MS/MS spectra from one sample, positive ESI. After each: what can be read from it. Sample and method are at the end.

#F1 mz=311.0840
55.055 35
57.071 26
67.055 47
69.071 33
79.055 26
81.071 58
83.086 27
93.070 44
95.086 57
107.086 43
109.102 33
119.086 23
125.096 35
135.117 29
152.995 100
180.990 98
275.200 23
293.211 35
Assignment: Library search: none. Formula: undetermined. Small ions: 119.086 C9H11+, 109.102 C8H13+, 107.086 C8H11+, 95.086 C7H11+, 93.070 C7H9+, 83.086 C6H11+, 81.071 C6H9+, 79.055 C6H7+, 69.071 C5H9+, 67.055 C5H7+, 57.071 C4H9+, 55.055 C4H7+. It comes off at 7.4 min.

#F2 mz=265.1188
55.055 54 C4H7+
67.055 81 C5H7+
71.050 60 C4H7O+
79.055 58 C6H7+
81.070 93 C6H9+
93.070 100 C7H9+
95.049 63 C6H7O+
95.086 92 C7H11+
99.045 99 C5H7O2+
105.070 61 C8H9+
109.065 62 C7H9O+
119.086 68 C9H11+
121.101 69 C9H13+
131.086 50 C10H11+
135.081 53 C9H11O+
159.117 51 C12H15+
205.122 54
247.132 73
Assignment: Likely formula C13H16N2O4 ([M+H]+, ion C13H17N2O4+). This scan alone may not settle the call. It comes off at 7.4 min.
Structure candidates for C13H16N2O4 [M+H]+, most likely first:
- Phenylacetylglutamine, NC(=O)CCC(NC(=O)Cc1ccccc1)C(=O)O, p=0.23
- other, p=0.77

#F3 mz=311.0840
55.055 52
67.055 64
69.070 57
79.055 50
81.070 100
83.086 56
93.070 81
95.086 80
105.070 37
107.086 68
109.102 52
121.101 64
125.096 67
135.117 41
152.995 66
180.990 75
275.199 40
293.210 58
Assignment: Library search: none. Formula candidates: C18H16O3P+ (76% of fragment height); C19H16ClO2+ (76% of fragment height). Small ions: 109.102 C8H13+, 107.086 C8H11+, 105.070 C8H9+, 95.086 C7H11+, 93.070 C7H9+, 83.086 C6H11+, 81.070 C6H9+, 79.055 C6H7+, 69.070 C5H9+, 67.055 C5H7+, 55.055 C4H7+. It comes off at 7.4 min.

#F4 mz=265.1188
55.055 49 C4H7+
67.055 57 C5H7+
69.071 43 C5H9+
79.055 47 C6H7+
81.070 99 C6H9+
85.065 49 C5H9O+
93.070 100 C7H9+
95.050 54 C6H7O+
95.086 76 C7H11+
99.044 90 C5H7O2+
105.070 49 C8H9+
107.086 53 C8H11+
109.065 52 C7H9O+
119.086 63 C9H11+
121.101 68 C9H13+
161.096 48 C11H13O+
205.122 53
247.133 64
Assignment: Likely formula C13H16N2O4 ([M+H]+, ion C13H17N2O4+). This scan alone may not settle the call. It comes off at 7.4 min.
Structure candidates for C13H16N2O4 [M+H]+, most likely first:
- Phenylacetylglutamine, NC(=O)CCC(NC(=O)Cc1ccccc1)C(=O)O, p=0.23
- other, p=0.77

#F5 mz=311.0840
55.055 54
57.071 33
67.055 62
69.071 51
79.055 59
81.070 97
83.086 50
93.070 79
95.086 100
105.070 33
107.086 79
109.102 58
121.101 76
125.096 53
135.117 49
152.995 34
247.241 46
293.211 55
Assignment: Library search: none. Formula candidates: C18H16O3P+ (83% of fragment height); C19H16ClO2+ (83% of fragment height). Small ions: 109.102 C8H13+, 107.086 C8H11+, 105.070 C8H9+, 95.086 C7H11+, 93.070 C7H9+, 83.086 C6H11+, 81.070 C6H9+, 79.055 C6H7+, 69.071 C5H9+, 67.055 C5H7+, 57.071 C4H9+, 55.055 C4H7+. It comes off at 7.5 min.

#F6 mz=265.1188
55.055 48 C4H7+
67.055 56 C5H7+
69.071 47 C5H9+
79.055 55 C6H7+
81.070 99 C6H9+
85.065 58 C5H9O+
93.070 99 C7H9+
95.049 52 C6H7O+
95.086 86 C7H11+
99.044 100 C5H7O2+
105.070 49 C8H9+
107.086 54 C8H11+
109.065 58 C7H9O+
119.086 52 C9H11+
121.101 68 C9H13+
135.081 56 C9H11O+
205.122 48
247.132 69
Assignment: Likely formula C13H16N2O4 ([M+H]+, ion C13H17N2O4+). This scan alone may not settle the call. It comes off at 7.5 min.
Structure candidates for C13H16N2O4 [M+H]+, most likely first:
- Phenylacetylglutamine, NC(=O)CCC(NC(=O)Cc1ccccc1)C(=O)O, p=0.23
- other, p=0.77

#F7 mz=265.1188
55.055 54 C4H7+
67.055 67 C5H7+
69.071 61 C5H9+
79.055 53 C6H7+
81.070 100 C6H9+
85.065 51 C5H9O+
91.055 57 C7H7+
93.070 89 C7H9+
95.049 50 C6H7O+
95.086 89 C7H11+
99.045 97 C5H7O2+
105.070 52 C8H9+
107.086 79 C8H11+
109.065 55 C7H9O+
119.086 55 C9H11+
121.101 65 C9H13+
135.081 53 C9H11O+
247.133 74
Assignment: Likely formula C13H16N2O4 ([M+H]+, ion C13H17N2O4+). This scan alone may not settle the call. It comes off at 7.5 min.
Structure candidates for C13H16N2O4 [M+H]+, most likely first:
- Phenylacetylglutamine, NC(=O)CCC(NC(=O)Cc1ccccc1)C(=O)O, p=0.23
- other, p=0.77

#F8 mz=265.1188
55.055 70 C4H7+
67.055 74 C5H7+
69.071 69 C5H9+
81.071 79 C6H9+
85.065 45 C5H9O+
93.070 92 C7H9+ from *Cc1ccccc1
95.050 43 C6H7O+
95.086 100 C7H11+
99.044 83 C5H7O2+
107.086 54 C8H11+
109.065 47 C7H9O+
109.102 45 C8H13+
119.086 51 C9H11+
121.101 60 C9H13+
145.101 43 C11H13+
205.122 49
247.132 69
247.242 47
Assignment: Likely Phenylacetylglutamine, NC(=O)CCC(NC(=O)Cc1ccccc1)C(=O)O (C13H16N2O4, [M+H]+). Class: Carboxylic acids and derivatives. This scan alone may not settle the call. It comes off at 7.5 min.
Structure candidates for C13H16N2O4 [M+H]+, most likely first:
- Phenylacetylglutamine, NC(=O)CCC(NC(=O)Cc1ccccc1)C(=O)O, p=0.75
- other, p=0.25

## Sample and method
Source given for the study: chemicals
Instrument: Q Exactive Plus
This injection: setting: Metal surface; material: cyclobenzaprine; dose: 0.005 uM; time: 10080 min
Project: Swabbing Project Massive Documents data
Repository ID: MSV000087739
